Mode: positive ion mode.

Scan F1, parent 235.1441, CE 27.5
"72.0815","25" C4H10N+; "89.1079","18" C4H13N2+; "91.0548","6" C7H7+ benzyl/tropylium; "115.0869","1"; "119.0493","24" C8H7O+; "147.0440","100" C9H7O2+ coumaroyl acylium; "148.0472","1"; "218.1174","8" C13H16NO2+ (loss of NH3); "235.1442","14" C13H19N2O2+ (precursor)
Call: Likely Coumaroyl putrescin, NCCCCNC(=O)C=Cc1ccc(O)cc1 (C13H18N2O2, [M+H]+). Likely class: Cinnamic acids and derivatives. Estimated probability 0.90.
Possible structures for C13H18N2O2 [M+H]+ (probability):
  0.90 Coumaroyl putrescin, NCCCCNC(=O)C=Cc1ccc(O)cc1
  0.10 none of these

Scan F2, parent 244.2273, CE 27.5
"55.0551","10" C4H7+; "57.0343","3" C3H5O+; "57.0706","2" C4H9+; "58.0659","2" C3H8N+; "67.0551","12" C5H7+; "69.0707","9" C5H9+; "70.0659","10" C4H8N+; "71.0499","2" C4H7O+; "72.0451","2" C3H6NO+; "79.0549","3" C6H7+; "81.0706","14" C6H9+; "83.0862","5" C6H11+; "84.0814","3" C5H10N+; "93.0704","6" C7H9+; "95.0860","14" C7H11+; "97.1016","2" C7H13+; "107.0860","3" C8H11+; "109.1015","6" C8H13+; "121.1015","2" C9H13+; "208.2059","4" C14H26N+ (loss of 2 H2O); "226.2165","38" C14H28NO+ (loss of H2O); "244.2271","100" C14H30NO2+ (precursor)
Call: C14H30NO2+; most likely C14H29NO2 as [M+H]+. No structure assigned. Estimated probability 0.84.

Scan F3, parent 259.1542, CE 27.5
"55.0187","7" C3H3O+; "55.0551","73" C4H7+; "57.0344","22" C3H5O+; "67.0550","25" C5H7+; "69.0344","9" C4H5O+; "69.0707","10" C5H9+; "79.0549","23" C6H7+; "81.0705","18" C6H9+; "83.0498","5" C5H7O+; "83.0862","35" C6H11+; "87.0447","5" C4H7O2+; "93.0705","11" C7H9+; "97.1017","94" C7H13+; "107.0860","36" C8H11+; "125.0963","100" C8H13O+; "135.0806","16" C9H11O+; "153.0909","15" C9H13O2+; "157.1225","6" C9H17O2+; "171.1017","8" C9H15O3+ (loss of C4H8O2); "189.1122","51" C9H17O4+ (loss of C4H6O); "203.1278","48" C10H19O4+ (loss of C3H4O); "259.1542","62" C13H23O5+ (precursor)
Call: C13H23O5+; most likely C13H22O5 as [M+H]+. No structure assigned. Likely class: Fatty Acyls. Estimated probability 0.87.
Possible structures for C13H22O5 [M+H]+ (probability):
  0.05 COC(=O)CCCCCCCC(=O)OCC1CO1 (in silico)
  0.04 9-[(3-methyloxiran-2-yl)methoxy]-9-oxononanoic acid, CC1OC1COC(=O)CCCCCCCC(=O)O
  0.03 10-(oxiran-2-ylmethoxy)-10-oxodecanoic acid, O=C(O)CCCCCCCCC(=O)OCC1CO1
  0.88 none of these

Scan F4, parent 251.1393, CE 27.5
"70.0660","13" C4H8N+; "72.0816","1"; "88.0763","34" C4H10NO+; "89.0795","2"; "91.0549","7" C7H7+; "98.9847","69"; "105.1027","28" C4H13N2O+; "116.9953","1"; "119.0495","23" C8H7O+; "136.0615","2"; "147.0441","100" C9H7O2+; "148.0475","1"; "174.9922","3"; "204.1021","5" C12H14NO2+ (loss of CH5NO); "233.1285","12" C13H17N2O2+ (loss of H2O); "234.1115","1"; "251.1391","12" C13H19N2O3+ (precursor)
Call: Ion formula probably C13H19N2O3+. Likely class: Cinnamic acids and derivatives. Estimated probability 0.61.

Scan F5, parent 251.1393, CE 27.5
"70.0659","11" C4H8N+; "72.0814","2"; "88.0763","22" C4H10NO+; "91.0548","5" C7H7+; "98.9847","96"; "105.1027","20" C4H13N2O+; "116.9951","2"; "119.0495","21" C8H7O+; "147.0441","100" C9H7O2+; "148.0477","1"; "163.0392","4" C9H7O3+ (loss of C4H12N2); "174.9922","4"; "204.1020","5" C12H14NO2+ (loss of CH5NO); "207.1210","4"; "233.1286","14" C13H17N2O2+ (loss of H2O); "234.1123","2"; "251.1391","14" C13H19N2O3+ (precursor)
Call: Ion formula probably C13H19N2O3+. Likely class: Cinnamic acids and derivatives. Estimated probability 0.61.

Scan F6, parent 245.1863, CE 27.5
"86.0971","100" C5H12N+; "132.1020","3"; "140.1073","1"; "186.1129","1"; "199.1809","2"; "245.1867","8" C12H25N2O3+ (precursor)
Call: Tentatively Leucylleucine, CC(C)CC(N)C(=O)NC(CC(C)C)C(=O)O or a related isomer (C12H24N2O3, [M+H]+). Likely class: Carboxylic acids and derivatives. Estimated probability 0.53.
Possible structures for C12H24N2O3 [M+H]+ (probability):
  0.53 Leucylleucine, CC(C)CC(N)C(=O)NC(CC(C)C)C(=O)O
  0.07 H-Leu-Ile-OH, CCC(C)C(NC(=O)C(N)CC(C)C)C(=O)O
  0.04 H-Ile-Leu-OH, CCC(C)C(N)C(=O)NC(CC(C)C)C(=O)O
  0.36 none of these

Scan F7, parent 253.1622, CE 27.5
"55.0551","2" C4H7+; "67.0551","4" C5H7+; "69.0707","4" C5H9+; "79.0550","3" C6H7+; "81.0706","10" C6H9+; "91.0548","4" C7H7+; "93.0705","9" C7H9+; "95.0861","20" C7H11+; "98.9847","9"; "105.0704","13" C8H9+; "107.0860","14" C8H11+; "109.1016","13" C8H13+; "119.0857","10" C9H11+; "121.1014","8" C9H13+; "123.1172","4" C9H15+; "133.1014","9" C10H13+; "147.1169","18" C11H15+; "161.1326","9" C12H17+ (loss of C3H8OS); "175.1482","4" C13H19+ (loss of C2H6OS); "177.1639","2" C13H21+ (loss of C2H4OS); "203.1796","47" C15H23+ (loss of H2OS); "253.1622","100" C15H25OS+ (precursor)
Call: Ion formula probably C15H25OS+. Estimated probability 0.58.

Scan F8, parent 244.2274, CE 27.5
"55.0550","2" C4H7+; "56.0503","3" C3H6N+; "57.0344","1" C3H5O+; "57.0707","2" C4H9+; "58.0660","2" C3H8N+; "67.0552","1" C5H7+; "69.0707","3" C5H9+; "70.0659","2" C4H8N+; "74.0609","6" C3H8NO+; "81.0705","2" C6H9+; "82.0658","5" C5H8N+; "83.0861","2" C6H11+; "88.0763","1" C4H10NO+; "95.0859","2" C7H11+; "97.1017","1" C7H13+; "100.0758","1" C5H10NO+; "109.1014","1" C8H13+; "156.1750","2" C10H22N+ (loss of C4H8O2); "186.1856","2" C11H24NO+ (loss of C3H6O); "208.2065","10" C14H26N+ (loss of 2 H2O); "226.2165","14" C14H28NO+ (loss of H2O); "244.2274","100" C14H30NO2+ (precursor)
Call: C14H30NO2+; most likely C14H29NO2 as [M+H]+. No structure assigned. Estimated probability 0.84.
Possible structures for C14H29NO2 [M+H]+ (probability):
  0.13 CCCCCCCCCC1NC(C)C(O)C1O (in silico)
  0.87 none of these

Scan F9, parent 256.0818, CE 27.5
"55.0187","3"; "57.0344","5" C3H5O+; "69.0343","2"; "71.0136","2"; "73.0292","3"; "85.0290","3"; "87.0446","1"; "100.0248","2"; "101.0238","1"; "115.0393","4"; "118.0352","2"; "119.0192","2"; "124.0395","100" C6H6NO2+; "129.0183","2"; "133.0496","5" C5H9O4+; "145.0346","2"; "155.0815","2"; "157.0132","1"; "161.0445","2"; "189.0392","5" C7H9O6+ (loss of C4H5N); "203.0550","2"; "212.0404","2"
Call: Likely ribosylnicotinic acid, O=C([O-])c1ccc[n+](C2OC(CO)C(O)C2O)c1 (C11H14NO6, [M]+). Likely class: Organooxygen compounds. Estimated probability 0.81.
Possible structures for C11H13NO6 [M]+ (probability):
  0.81 ribosylnicotinic acid, O=C([O-])c1ccc[n+](C2OC(CO)C(O)C2O)c1
  0.19 none of these

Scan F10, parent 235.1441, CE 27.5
"72.0816","16" C4H10N+; "89.1079","11" C4H13N2+; "91.0548","5" C7H7+ benzyl/tropylium; "115.0870","2"; "119.0494","21" C8H7O+; "147.0441","100" C9H7O2+ coumaroyl acylium; "148.0476","1"; "218.0813","1"; "218.1178","12" C13H16NO2+ (loss of NH3); "235.1441","17" C13H19N2O2+ (precursor)
Call: Likely Coumaroyl putrescin, NCCCCNC(=O)C=Cc1ccc(O)cc1 (C13H18N2O2, [M+H]+). Likely class: Cinnamic acids and derivatives. Estimated probability 0.90.
Possible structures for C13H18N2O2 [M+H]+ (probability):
  0.90 Coumaroyl putrescin, NCCCCNC(=O)C=Cc1ccc(O)cc1
  0.10 none of these

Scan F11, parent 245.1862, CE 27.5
"69.0706","2"; "72.9380","2"; "86.0971","100" C5H12N+; "90.9483","3"; "132.1019","4" C6H14NO2+; "147.0446","3"; "149.9609","2"; "167.9718","2"; "172.9774","1"; "190.9879","1"; "199.1811","3"; "227.1170","2"; "245.1857","7" C12H25N2O3+ (precursor)
Call: Tentatively H-Leu-Ile-OH, CCC(C)C(NC(=O)C(N)CC(C)C)C(=O)O or a related isomer (C12H24N2O3, [M+H]+). Likely class: Carboxylic acids and derivatives. Estimated probability 0.52.
Possible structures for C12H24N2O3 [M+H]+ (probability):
  0.06 Isoleucylisoleucine, CCC(C)C(N)C(=O)NC(C(=O)O)C(C)CC
  0.05 Leucylleucine, CC(C)CC(N)C(=O)NC(CC(C)C)C(=O)O
  0.05 H-Leu-Ile-OH, CCC(C)C(NC(=O)C(N)CC(C)C)C(=O)O
  0.04 H-Ile-Leu-OH, CCC(C)C(N)C(=O)NC(CC(C)C)C(=O)O
  0.80 none of these

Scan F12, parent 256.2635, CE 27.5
"55.0551","9" C4H7+; "56.0502","1" C3H6N+; "57.0344","3" C3H5O+; "57.0707","4" C4H9+; "58.0661","2" C3H8N+; "67.0550","7" C5H7+; "69.0707","8" C5H9+; "70.0659","6" C4H8N+; "71.0499","3" C4H7O+; "71.0862","2" C5H11+; "74.0607","1" C3H8NO+; "81.0706","10" C6H9+; "83.0862","5" C6H11+; "84.0813","2" C5H10N+; "85.0654","1"; "95.0861","9" C7H11+; "97.1018","3" C7H13+; "98.0968","1" C6H12N+; "102.0915","1" C5H12NO+; "109.1016","5" C8H13+; "238.2529","15" C16H32N+ (loss of H2O); "256.2635","100" C16H34NO+ (precursor)
Call: The ion is C16H34NO+. Estimated probability 1.00.
Possible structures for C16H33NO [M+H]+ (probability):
  0.30 2-aminohexadec-3-en-1-ol, CCCCCCCCCCCCC=CC(N)CO
  0.14 1-aminohexadecan-2-one, CCCCCCCCCCCCCCC(=O)CN
  0.56 none of these

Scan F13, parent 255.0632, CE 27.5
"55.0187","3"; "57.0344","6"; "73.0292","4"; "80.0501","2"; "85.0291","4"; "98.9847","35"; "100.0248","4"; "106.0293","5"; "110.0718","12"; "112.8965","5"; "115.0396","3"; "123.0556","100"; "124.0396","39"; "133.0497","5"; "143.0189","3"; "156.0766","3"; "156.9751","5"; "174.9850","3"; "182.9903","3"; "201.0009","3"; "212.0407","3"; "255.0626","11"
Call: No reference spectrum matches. No formula scored well. Small ions: 133.0497 C5H9O4+, 124.0396 C6H6NO2+, 123.0556 C6H7N2O+, 110.0718 C5H8N3+.

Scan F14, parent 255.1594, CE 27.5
"55.0188","54" C3H3O+; "55.0552","23" C4H7+; "57.0344","33" C3H5O+; "67.0551","48" C5H7+; "69.0707","25" C5H9+; "79.0550","54" C6H7+; "81.0706","36" C6H9+; "83.0499","71" C5H7O+; "91.0549","17" C7H7+; "93.0705","82" C7H9+; "95.0861","27" C7H11+; "97.0654","32" C6H9O+; "98.9848","22"; "107.0860","50" C8H11+; "111.0809","16" C7H11O+; "121.1014","16" C9H13+; "135.1170","100" C10H15+; "145.1014","15" C11H13+; "153.1274","59" C10H17O+; "163.1118","24" C11H15O+ (loss of C3H8O3); "181.1225","46" C11H17O2+ (loss of C3H6O2); "255.1592","78" C14H23O4+ (precursor)
Call: C14H23O4+; most likely C14H22O4 as [M+H]+. No structure assigned. Estimated probability 0.71.

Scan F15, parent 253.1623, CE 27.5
"55.0550","2"; "67.0551","4" C5H7+; "69.0707","5" C5H9+; "79.0548","2"; "81.0706","11" C6H9+; "91.0547","4" C7H7+; "93.0705","5" C7H9+; "95.0860","8" C7H11+; "98.9847","37"; "105.0704","28" C8H9+; "107.0861","8" C8H11+; "109.1015","5" C8H13+; "119.0859","77" C9H11+; "121.1015","7" C9H13+; "123.1170","5" C9H15+; "133.1015","7" C10H13+; "135.1167","2"; "137.1324","2"; "147.1168","9" C11H15+; "161.1328","4" C12H17+ (loss of C3H8OS); "203.1797","10" C15H23+ (loss of H2OS); "253.1621","100" C15H25OS+ (precursor)
Call: Ion formula probably C15H25OS+. Estimated probability 0.58.

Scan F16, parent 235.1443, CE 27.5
"72.0816","11" C4H10N+; "89.1080","8" C4H13N2+; "91.0548","4" C7H7+ benzyl/tropylium; "115.0875","1"; "119.0495","17" C8H7O+; "147.0441","100" C9H7O2+ coumaroyl acylium; "218.1177","14" C13H16NO2+ (loss of NH3); "235.1442","16" C13H19N2O2+ (precursor)
Call: Likely Coumaroyl putrescin, NCCCCNC(=O)C=Cc1ccc(O)cc1 (C13H18N2O2, [M+H]+). Likely class: Cinnamic acids and derivatives. Estimated probability 0.90.
Possible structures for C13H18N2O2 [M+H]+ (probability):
  0.90 Coumaroyl putrescin, NCCCCNC(=O)C=Cc1ccc(O)cc1
  0.10 none of these

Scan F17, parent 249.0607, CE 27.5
"53.0395","10" C4H5+; "55.0188","13" C3H3O+; "57.0344","12" C3H5O+; "61.0293","6" C2H5O2+; "68.9978","5" C3HO2+; "69.0343","80" C4H5O+; "71.0498","7" C4H7O+; "73.0293","9" C3H5O2+; "81.0342","44" C5H5O+; "85.0291","100" C4H5O2+; "87.0083","40" C3H3O3+; "91.0548","5" C7H7+; "97.0289","39" C5H5O2+; "99.0445","28" C5H7O2+; "105.0186","21" C3H5O4+; "109.0289","36" C6H5O2+; "127.0392","66" C6H7O3+; "129.0186","5" C5H5O4+; "129.0703","5"; "145.0492","10" C6H9O4+; "193.0863","8"; "231.0493","9" C9H11O7+ (loss of H2O)
Call: Tentatively O=C(O)CC(=O)OCC1OC(O)C(O)C(O)C1O or a related isomer (C9H14O9, [M+H-H2O]+). Estimated probability 0.53.
Possible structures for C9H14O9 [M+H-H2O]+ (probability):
  0.53 O=C(O)CC(=O)OCC1OC(O)C(O)C(O)C1O
  0.04 O=CC(O)C(O)C(O)C(O)COC(=O)CC(=O)O
  0.43 none of these

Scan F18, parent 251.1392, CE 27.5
"70.0660","10" C4H8N+; "72.0816","21" C4H10N+; "88.0763","22" C4H10NO+; "89.0394","2"; "89.0797","2"; "89.1080","15" C4H13N2+; "91.0549","5" C7H7+; "98.9847","100"; "105.1027","14" C4H13N2O+; "107.0497","2"; "117.0338","5" C8H5O+; "119.0495","18" C8H7O+; "135.0442","12" C8H7O2+; "136.0620","3"; "145.0285","11"; "147.0441","86" C9H7O2+; "163.0391","79" C9H7O3+ (loss of C4H12N2); "174.9922","6"; "204.1017","4" C12H14NO2+ (loss of CH5NO); "233.1287","11" C13H17N2O2+ (loss of H2O); "234.1127","12" C13H16NO3+ (loss of NH3); "251.1392","32" C13H19N2O3+ (precursor)
Call: Ion formula probably C13H19N2O3+. Likely class: Cinnamic acids and derivatives. Estimated probability 0.61.

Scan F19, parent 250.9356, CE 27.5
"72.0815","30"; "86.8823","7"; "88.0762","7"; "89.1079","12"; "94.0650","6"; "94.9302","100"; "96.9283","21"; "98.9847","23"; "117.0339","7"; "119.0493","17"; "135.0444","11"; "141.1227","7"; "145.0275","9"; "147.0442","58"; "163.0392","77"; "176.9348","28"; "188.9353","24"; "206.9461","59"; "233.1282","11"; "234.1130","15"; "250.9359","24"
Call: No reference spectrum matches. No formula scored well. Losses from the precursor: CO2 to 206.9461, C2H2O3 to 176.9348.

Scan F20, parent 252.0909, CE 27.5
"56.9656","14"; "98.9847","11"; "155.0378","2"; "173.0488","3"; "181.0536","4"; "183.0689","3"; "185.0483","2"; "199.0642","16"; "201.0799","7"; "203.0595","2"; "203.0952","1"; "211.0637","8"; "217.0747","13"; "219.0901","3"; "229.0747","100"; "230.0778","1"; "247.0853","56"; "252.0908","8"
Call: Reads as metal adduct ion. Estimated probability 0.76.

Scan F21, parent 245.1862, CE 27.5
"69.0707","10" C5H9+; "86.0970","100" C5H12N+; "91.0548","1"; "105.0550","5" C4H9O3+; "115.0394","1"; "119.0496","3"; "132.1019","1"; "147.0440","15"; "157.0496","1"; "217.0709","3"; "245.1859","5" C12H25N2O3+ (precursor)
Call: Tentatively H-Leu-Ile-OH, CCC(C)C(NC(=O)C(N)CC(C)C)C(=O)O or a related isomer (C12H24N2O3, [M+H]+). Likely class: Carboxylic acids and derivatives. Estimated probability 0.51.
Possible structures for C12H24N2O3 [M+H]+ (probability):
  0.06 Isoleucylisoleucine, CCC(C)C(N)C(=O)NC(C(=O)O)C(C)CC
  0.05 Leucylleucine, CC(C)CC(N)C(=O)NC(CC(C)C)C(=O)O
  0.05 H-Leu-Ile-OH, CCC(C)C(NC(=O)C(N)CC(C)C)C(=O)O
  0.04 H-Ile-Leu-OH, CCC(C)C(N)C(=O)NC(CC(C)C)C(=O)O
  0.80 none of these

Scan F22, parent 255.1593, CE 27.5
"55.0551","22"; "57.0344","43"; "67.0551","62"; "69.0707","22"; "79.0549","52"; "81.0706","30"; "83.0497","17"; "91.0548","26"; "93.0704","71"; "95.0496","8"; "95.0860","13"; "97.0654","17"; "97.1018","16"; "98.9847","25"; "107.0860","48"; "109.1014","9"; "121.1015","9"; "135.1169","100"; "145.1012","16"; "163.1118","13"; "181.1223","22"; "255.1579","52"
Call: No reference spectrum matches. No formula scored well. Small ions: 163.1118 C11H15O+, 135.1169 C10H15+, 121.1015 C9H13+, 109.1014 C8H13+, 107.0860 C8H11+, 97.1018 C7H13+, 97.0654 C6H9O+, 95.0860 C7H11+, 95.0496 C6H7O+, 93.0704 C7H9+, 91.0548 C7H7+, 83.0497 C5H7O+.

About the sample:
Species named by the depositors: Sagittaria trifolia
MS platform: Q Exactive
Data set: Reference metabolome of Sagittaria trifolia, several tissues, redundant spectra removed
